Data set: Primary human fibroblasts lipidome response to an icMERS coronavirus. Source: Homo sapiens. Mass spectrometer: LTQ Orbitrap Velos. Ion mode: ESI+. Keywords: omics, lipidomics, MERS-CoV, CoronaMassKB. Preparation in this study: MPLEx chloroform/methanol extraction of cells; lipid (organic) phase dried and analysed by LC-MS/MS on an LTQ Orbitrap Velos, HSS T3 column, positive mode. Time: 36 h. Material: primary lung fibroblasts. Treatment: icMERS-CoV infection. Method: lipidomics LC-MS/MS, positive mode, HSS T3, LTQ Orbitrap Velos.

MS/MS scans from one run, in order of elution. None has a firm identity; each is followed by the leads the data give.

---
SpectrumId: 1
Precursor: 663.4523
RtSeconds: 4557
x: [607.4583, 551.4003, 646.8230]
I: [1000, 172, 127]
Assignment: The ion is C42H64O4P+. This scan alone may not settle the call.

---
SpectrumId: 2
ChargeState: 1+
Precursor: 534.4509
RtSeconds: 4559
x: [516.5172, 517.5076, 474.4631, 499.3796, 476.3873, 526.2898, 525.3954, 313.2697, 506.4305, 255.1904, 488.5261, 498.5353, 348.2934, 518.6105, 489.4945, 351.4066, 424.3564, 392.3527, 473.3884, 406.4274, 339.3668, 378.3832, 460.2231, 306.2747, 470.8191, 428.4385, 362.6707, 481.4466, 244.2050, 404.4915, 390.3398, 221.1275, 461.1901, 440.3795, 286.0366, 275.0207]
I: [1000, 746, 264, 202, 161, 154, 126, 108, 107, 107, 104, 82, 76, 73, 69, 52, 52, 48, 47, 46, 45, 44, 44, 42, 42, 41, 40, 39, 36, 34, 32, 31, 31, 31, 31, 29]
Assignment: Ion formula probably C33H60NO4+. This scan alone may not settle the call.

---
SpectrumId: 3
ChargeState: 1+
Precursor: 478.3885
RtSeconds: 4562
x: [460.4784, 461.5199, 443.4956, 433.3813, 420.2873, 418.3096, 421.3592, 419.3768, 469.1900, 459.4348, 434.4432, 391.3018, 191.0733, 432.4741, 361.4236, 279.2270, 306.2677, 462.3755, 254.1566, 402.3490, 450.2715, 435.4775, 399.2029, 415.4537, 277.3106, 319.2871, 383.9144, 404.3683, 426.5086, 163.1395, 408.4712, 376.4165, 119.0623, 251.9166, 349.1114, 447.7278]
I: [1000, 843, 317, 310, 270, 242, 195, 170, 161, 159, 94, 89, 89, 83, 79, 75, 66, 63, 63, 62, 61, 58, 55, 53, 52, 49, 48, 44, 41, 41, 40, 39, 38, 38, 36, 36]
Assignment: Ion formula probably C29H52NO4+. Much of the strong signal is not assigned to this ion.

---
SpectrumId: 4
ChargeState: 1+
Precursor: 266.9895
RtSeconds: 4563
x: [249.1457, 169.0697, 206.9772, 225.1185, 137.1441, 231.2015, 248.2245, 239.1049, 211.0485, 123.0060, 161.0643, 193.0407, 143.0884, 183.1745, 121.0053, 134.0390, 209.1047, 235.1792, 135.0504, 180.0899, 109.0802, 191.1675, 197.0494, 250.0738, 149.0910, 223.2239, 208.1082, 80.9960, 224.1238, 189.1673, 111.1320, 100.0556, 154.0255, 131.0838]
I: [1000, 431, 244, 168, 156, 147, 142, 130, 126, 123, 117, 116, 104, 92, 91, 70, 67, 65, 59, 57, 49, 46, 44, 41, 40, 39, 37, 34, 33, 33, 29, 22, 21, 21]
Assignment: Likely inorganic or metal-containing ion. This scan alone may not settle the call.

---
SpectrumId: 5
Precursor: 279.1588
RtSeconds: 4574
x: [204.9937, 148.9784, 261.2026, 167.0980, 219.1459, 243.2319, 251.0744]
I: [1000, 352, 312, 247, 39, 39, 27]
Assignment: The ion is C16H23O4+. This scan alone may not settle the call. Much of the strong signal is not assigned to this ion.

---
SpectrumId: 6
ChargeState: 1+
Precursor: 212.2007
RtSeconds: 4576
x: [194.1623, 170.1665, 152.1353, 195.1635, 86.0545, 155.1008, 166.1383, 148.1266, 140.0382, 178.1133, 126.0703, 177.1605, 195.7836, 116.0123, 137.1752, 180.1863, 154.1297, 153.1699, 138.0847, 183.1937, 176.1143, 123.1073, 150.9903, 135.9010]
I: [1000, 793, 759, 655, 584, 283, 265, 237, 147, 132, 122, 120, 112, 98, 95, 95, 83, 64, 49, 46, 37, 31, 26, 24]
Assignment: Ion formula probably C13H26NO+. This scan alone may not settle the call. Much of the strong signal is not assigned to this ion.

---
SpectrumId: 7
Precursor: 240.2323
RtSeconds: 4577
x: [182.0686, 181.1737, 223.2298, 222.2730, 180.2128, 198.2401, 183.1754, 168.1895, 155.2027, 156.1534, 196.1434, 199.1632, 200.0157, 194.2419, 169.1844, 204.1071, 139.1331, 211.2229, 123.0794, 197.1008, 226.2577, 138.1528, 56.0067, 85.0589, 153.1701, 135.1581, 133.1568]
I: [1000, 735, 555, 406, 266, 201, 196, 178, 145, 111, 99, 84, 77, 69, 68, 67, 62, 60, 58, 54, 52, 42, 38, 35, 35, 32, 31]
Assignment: Ion formula probably C15H30NO+. Much of the strong signal is not assigned to this ion.

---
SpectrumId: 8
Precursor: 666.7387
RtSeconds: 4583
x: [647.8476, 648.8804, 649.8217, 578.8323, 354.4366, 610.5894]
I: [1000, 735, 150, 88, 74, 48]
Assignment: Likely inorganic or metal-containing ion.

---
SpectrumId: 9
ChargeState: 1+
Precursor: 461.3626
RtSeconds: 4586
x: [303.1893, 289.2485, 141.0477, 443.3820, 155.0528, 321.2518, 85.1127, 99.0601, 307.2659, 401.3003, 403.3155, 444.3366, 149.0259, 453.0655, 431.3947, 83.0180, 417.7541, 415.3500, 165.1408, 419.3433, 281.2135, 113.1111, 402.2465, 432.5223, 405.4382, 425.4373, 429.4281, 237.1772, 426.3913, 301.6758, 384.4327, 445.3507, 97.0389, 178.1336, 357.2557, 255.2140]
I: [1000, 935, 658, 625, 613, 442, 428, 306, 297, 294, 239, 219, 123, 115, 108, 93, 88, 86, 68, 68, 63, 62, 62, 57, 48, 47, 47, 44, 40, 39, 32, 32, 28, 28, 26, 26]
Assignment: Ion formula probably C29H49O4+. This scan alone may not settle the call. Much of the strong signal is not assigned to this ion.

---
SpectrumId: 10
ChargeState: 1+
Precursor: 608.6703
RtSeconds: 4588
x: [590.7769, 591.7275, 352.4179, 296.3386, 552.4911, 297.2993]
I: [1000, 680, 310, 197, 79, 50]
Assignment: Likely inorganic or metal-containing ion.

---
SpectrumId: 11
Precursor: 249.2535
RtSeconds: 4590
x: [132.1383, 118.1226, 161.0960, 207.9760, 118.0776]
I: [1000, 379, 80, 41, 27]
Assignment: Low-mass fragments fit 132.1383 C7H18NO+, 118.1226 C6H16NO+.

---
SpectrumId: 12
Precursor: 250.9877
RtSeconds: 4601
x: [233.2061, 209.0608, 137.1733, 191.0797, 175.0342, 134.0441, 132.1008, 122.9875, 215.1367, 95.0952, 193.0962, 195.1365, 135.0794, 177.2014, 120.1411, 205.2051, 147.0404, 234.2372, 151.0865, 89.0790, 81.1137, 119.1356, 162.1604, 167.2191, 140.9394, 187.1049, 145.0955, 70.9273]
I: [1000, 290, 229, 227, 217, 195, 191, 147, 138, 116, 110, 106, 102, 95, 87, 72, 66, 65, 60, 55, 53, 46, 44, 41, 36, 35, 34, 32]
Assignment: Likely inorganic or metal-containing ion. This scan alone may not settle the call.

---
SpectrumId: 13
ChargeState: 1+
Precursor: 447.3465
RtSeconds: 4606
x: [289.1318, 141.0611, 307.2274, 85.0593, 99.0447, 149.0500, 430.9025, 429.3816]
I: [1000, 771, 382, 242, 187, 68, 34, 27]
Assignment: Ion formula probably C28H47O4+. This ion alone may not settle the call. Much of the strong signal is not assigned to this ion.

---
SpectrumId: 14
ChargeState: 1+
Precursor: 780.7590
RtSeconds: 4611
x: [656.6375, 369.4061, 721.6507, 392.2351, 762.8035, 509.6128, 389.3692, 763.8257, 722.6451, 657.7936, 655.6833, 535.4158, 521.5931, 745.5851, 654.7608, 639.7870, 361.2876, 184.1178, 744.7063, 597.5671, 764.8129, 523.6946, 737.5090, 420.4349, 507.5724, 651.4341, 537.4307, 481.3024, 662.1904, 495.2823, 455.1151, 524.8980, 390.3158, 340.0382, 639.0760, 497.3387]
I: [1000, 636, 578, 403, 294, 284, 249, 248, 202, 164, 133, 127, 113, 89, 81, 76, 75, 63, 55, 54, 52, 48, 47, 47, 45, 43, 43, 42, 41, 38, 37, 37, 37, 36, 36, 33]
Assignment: Ion formula probably C53H98NO2+.

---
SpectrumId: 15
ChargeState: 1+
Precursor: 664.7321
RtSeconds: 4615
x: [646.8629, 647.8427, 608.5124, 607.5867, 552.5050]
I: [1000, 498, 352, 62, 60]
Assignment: Likely inorganic or metal-containing ion.

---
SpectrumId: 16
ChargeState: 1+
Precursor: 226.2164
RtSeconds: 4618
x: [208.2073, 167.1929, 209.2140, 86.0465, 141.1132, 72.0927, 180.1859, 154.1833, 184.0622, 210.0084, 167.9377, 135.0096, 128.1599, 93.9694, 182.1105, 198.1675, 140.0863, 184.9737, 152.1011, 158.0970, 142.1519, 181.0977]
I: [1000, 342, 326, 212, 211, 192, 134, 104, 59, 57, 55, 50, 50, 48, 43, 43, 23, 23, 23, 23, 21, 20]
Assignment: Ion formula probably C14H28NO+.
